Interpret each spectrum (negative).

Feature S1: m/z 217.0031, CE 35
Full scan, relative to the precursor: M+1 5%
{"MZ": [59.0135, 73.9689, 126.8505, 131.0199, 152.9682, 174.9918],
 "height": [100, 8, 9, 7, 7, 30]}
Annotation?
Mass differences fit C2H2O to 174.9918. Retention 8.5 min.

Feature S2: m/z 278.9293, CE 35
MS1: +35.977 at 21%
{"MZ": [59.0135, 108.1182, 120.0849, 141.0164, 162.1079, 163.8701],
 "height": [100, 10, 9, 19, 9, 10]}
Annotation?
Reads as salt cluster ion (C4H6O8ClNaK-). This scan alone may not settle the call. Retention 8.5 min.

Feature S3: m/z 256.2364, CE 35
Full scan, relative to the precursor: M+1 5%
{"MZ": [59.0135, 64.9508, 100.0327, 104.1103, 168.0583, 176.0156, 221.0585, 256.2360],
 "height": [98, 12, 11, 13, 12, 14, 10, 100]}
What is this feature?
C16H31O2-; most likely C16H32O2 as [M-H]-. No structure assigned. The selected precursor is its M+1 isotope peak. Retention 8.5 min.

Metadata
Organism or sample type: Vibrio cholerae
Mass spectrometer: Thermo Fusion Orbitrap
Method: hilic neg
Strain: N16961 background
Material: bacterial cells
Sample: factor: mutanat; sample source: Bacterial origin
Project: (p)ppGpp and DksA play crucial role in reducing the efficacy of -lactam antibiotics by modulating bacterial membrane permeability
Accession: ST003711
